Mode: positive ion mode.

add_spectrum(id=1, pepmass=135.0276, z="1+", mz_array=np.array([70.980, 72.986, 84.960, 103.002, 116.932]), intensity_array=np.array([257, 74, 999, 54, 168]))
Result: Reads as inorganic or metal-containing ion. (p = 0.80). Elutes at 396 s.

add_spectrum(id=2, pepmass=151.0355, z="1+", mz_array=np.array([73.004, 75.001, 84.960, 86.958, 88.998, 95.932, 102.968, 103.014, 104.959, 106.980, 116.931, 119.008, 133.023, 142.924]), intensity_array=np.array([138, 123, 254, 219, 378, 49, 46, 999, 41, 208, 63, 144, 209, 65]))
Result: Mass differences fit CH4O to 119.008. Ranked ion formulas (unconfirmed): C3H7N2O5+ (36% of fragment height). Top candidate: [M+H]+ of C3H6N2O5. Assuming C3H7N2O5+: fragment formulas: 119.008 C2H3N2O4+, 103.014 C2H3N2O3+. Elutes at 405 s.

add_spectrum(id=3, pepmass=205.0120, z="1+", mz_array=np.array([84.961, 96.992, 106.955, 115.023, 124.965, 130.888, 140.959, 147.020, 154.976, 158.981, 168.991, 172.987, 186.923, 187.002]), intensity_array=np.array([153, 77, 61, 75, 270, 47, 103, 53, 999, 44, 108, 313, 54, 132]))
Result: Reads as inorganic or metal-containing ion. (p = 0.80). Elutes at 406 s.

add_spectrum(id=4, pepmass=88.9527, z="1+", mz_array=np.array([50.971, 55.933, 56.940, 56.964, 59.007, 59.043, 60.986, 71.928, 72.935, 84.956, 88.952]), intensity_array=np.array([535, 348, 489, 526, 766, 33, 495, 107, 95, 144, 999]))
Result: Reads as inorganic or metal-containing ion. (p = 0.80). Elutes at 409 s.

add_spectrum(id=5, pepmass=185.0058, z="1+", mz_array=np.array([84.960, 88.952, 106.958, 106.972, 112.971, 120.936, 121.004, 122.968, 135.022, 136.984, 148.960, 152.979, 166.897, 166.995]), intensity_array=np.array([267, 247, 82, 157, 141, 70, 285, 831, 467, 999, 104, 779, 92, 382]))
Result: Reads as inorganic or metal-containing ion. (p = 0.80). Elutes at 409 s.

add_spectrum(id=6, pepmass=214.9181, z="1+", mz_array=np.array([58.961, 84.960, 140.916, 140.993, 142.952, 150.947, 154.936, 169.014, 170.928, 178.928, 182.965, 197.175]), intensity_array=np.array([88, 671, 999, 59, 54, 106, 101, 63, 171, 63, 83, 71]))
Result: Reads as inorganic or metal-containing ion. (p = 0.80). Elutes at 410 s.

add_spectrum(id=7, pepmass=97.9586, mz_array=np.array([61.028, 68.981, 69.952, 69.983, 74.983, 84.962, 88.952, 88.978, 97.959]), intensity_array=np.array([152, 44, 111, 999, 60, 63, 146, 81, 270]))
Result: Reads as inorganic or metal-containing ion. (p = 0.80). Elutes at 411 s.

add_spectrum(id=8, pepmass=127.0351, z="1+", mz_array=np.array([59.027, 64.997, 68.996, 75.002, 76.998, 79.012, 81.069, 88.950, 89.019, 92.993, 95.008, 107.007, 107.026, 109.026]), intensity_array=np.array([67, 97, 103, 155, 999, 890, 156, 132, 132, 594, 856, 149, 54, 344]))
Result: Probably not a sample metabolite as such: magnesium adduct ion, MgC3H7N2O2+. (p = 0.71). Elutes at 415 s.

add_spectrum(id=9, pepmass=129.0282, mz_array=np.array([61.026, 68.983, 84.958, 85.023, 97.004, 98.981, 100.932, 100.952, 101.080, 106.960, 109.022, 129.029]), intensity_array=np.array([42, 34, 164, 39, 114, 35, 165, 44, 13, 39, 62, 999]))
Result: Reads as inorganic or metal-containing ion. (p = 0.80). Elutes at 418 s.

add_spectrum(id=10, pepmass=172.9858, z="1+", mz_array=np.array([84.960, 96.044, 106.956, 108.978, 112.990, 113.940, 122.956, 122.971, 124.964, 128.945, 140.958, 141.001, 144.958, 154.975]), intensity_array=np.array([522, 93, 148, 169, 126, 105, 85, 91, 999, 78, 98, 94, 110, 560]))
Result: Reads as inorganic or metal-containing ion. (p = 0.80). Elutes at 421 s.

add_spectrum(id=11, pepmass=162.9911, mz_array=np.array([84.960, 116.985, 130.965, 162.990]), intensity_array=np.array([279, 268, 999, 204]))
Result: Reads as inorganic or metal-containing ion. (p = 0.80). Elutes at 424 s.

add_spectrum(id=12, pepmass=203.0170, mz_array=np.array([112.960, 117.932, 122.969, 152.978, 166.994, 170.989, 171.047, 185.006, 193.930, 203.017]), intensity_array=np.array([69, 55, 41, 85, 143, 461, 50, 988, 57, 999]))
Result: Ion formula probably C5H8NaO7+. The call may need more than this one scan. (p = 0.74). Elutes at 427 s.
Ranked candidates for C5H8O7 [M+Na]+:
- COC(O)(C(=O)O)C(O)C(=O)O (in silico) 0.08
- COC(=O)C(O)C(O)(O)C(=O)O (in silico) 0.04
- not listed 0.88
Peak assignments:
- 203.017: C5H8NaO7+ (precursor)
- 185.006: C5H6NaO6+ (H2O lost)
- 170.989: C4H4NaO6+ (CH4O lost)

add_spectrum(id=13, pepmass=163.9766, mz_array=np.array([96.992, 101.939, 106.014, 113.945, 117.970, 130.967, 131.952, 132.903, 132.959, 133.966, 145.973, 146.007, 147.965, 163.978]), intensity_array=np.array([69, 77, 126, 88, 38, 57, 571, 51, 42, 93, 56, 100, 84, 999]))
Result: Reads as inorganic or metal-containing ion. This scan alone may not settle the call. (p = 0.65). Elutes at 428 s.

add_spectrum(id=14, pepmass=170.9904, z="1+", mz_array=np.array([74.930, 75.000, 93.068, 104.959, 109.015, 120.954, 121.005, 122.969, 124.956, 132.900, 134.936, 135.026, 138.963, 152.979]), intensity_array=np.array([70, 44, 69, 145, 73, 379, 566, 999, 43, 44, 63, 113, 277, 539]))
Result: Reads as inorganic or metal-containing ion. (p = 0.80). Elutes at 432 s.

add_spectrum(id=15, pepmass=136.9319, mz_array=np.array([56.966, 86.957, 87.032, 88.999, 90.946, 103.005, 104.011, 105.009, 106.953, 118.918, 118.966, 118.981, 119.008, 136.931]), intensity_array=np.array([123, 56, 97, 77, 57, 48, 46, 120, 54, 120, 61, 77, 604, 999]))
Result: Reads as inorganic or metal-containing ion. This scan alone may not settle the call. (p = 0.65). Elutes at 432 s.

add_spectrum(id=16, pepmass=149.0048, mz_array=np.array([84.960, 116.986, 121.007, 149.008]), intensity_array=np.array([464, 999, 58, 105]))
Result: Reads as inorganic or metal-containing ion. (p = 0.80). Elutes at 436 s.

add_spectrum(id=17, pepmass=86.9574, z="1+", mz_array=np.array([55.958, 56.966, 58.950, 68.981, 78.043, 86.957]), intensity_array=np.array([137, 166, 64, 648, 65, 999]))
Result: Reads as inorganic or metal-containing ion. (p = 0.80). Elutes at 437 s.

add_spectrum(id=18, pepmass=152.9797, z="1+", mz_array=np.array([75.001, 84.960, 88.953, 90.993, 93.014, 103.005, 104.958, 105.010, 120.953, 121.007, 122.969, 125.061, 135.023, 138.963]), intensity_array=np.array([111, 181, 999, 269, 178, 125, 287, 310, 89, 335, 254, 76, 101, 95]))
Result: Reads as inorganic or metal-containing ion. (p = 0.80). Elutes at 439 s.

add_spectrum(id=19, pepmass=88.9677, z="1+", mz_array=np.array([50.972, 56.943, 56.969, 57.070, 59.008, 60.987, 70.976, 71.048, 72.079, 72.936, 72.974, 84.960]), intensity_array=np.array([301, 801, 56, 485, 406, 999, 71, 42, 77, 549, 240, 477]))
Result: Reads as inorganic or metal-containing ion. (p = 0.80). Elutes at 441 s.

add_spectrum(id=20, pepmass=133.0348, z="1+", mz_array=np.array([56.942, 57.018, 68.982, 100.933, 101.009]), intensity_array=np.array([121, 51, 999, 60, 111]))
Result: Probably not a sample metabolite as such: magnesium adduct ion, MgC3H9O4+. (p = 0.74). Elutes at 441 s.

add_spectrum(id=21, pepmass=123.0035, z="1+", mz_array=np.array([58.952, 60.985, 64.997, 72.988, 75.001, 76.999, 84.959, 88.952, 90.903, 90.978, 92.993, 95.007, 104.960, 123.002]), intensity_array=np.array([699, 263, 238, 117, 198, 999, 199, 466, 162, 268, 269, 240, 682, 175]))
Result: Mass differences fit CH2O to 92.993, CH2O2 to 76.999. Elutes at 444 s.

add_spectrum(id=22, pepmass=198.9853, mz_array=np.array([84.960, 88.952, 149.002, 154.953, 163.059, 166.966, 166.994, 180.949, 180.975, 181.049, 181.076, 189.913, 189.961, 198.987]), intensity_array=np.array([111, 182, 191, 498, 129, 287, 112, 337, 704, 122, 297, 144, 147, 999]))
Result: Reads as inorganic or metal-containing ion. This scan alone may not settle the call. (p = 0.73). Elutes at 446 s.

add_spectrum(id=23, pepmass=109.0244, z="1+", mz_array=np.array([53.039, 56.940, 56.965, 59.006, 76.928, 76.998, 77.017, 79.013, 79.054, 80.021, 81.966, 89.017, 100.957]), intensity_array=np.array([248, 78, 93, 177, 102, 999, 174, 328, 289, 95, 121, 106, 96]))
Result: Mass differences fit HF to 89.017, CH2O to 79.013, CH4O to 76.998. Elutes at 454 s.

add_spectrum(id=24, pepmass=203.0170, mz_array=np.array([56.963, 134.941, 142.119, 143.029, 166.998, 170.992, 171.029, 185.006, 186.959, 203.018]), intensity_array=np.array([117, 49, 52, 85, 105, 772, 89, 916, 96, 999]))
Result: Ion formula probably C5H8NaO7+. The call may need more than this one scan. (p = 0.58). Elutes at 457 s.
Ranked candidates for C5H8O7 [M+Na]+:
- COC(O)(C(=O)O)C(O)C(=O)O (in silico) 0.07
- COC(=O)C(O)C(O)(O)C(=O)O (in silico) 0.03
- not listed 0.90
Peak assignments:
- 203.018: C5H8NaO7+ (precursor)
- 185.006: C5H6NaO6+ (H2O lost)
- 170.992: C4H4NaO6+ (CH4O lost)

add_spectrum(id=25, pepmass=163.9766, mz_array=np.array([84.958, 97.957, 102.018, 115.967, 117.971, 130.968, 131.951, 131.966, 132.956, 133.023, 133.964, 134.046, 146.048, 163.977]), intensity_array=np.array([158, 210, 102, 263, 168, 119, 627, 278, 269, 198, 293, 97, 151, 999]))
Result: Mass differences fit CH4O to 131.951, CH2O2 to 117.971. Elutes at 459 s.

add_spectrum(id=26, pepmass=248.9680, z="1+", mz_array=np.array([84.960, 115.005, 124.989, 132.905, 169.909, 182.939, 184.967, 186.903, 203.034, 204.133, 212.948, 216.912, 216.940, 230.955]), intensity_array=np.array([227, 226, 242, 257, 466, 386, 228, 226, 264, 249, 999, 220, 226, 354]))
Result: Mass differences fit CH4O to 216.940, 2 H2O to 212.948. Elutes at 459 s.

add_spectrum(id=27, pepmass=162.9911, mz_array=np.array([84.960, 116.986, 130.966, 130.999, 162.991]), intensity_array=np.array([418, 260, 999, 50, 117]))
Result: Reads as inorganic or metal-containing ion. (p = 0.80). Elutes at 460 s.

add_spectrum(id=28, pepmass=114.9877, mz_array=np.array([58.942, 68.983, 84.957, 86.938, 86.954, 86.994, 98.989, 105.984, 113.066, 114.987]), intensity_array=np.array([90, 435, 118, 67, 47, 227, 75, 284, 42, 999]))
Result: Reads as inorganic or metal-containing ion. (p = 0.80). Elutes at 461 s.

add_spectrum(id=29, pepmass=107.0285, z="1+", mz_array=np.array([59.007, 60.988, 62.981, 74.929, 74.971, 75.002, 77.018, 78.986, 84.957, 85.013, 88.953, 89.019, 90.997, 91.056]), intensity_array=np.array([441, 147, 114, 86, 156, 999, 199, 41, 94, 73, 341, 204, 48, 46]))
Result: Mass differences fit H2O to 89.019, CH2O to 77.018, CH4O to 75.002, C2H6O to 60.988. Elutes at 461 s.

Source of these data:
Acquired on: 6545 Q-TOF LC/MS
Run type: blank
Title: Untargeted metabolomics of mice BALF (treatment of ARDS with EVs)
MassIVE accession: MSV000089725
